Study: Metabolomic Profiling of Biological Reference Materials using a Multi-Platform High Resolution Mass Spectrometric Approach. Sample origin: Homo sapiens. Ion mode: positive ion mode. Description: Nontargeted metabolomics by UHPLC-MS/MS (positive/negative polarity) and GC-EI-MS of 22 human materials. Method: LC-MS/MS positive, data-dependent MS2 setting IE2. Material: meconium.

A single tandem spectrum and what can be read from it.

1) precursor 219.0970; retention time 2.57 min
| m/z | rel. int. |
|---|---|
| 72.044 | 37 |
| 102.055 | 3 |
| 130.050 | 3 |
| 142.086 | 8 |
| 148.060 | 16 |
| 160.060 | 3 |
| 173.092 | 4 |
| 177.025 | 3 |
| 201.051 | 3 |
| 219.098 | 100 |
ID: Likely Alanine glutamate, CC(N)C(=O)NC(CCC(=O)O)C(=O)O or a close isomer (C8H14N2O5, [M+H]+). Class: Carboxylic acids and derivatives.
Ranked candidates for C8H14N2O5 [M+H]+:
Alanine glutamate, CC(N)C(=O)NC(CCC(=O)O)C(=O)O (71%)
2-(acetamidomethylamino)pentanedioic acid, CC(=O)NCNC(CCC(=O)O)C(=O)O (5%)
none of these (24%)
Annotated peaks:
72.044 = C3H6NO+
102.055 = C4H8NO2+
130.050 = C5H8NO3+
142.086 = C7H12NO2+
148.060 = C5H10NO4+
160.060 = C6H10NO4+
173.092 = C7H13N2O3+
219.098 = C8H15N2O5+ (precursor)
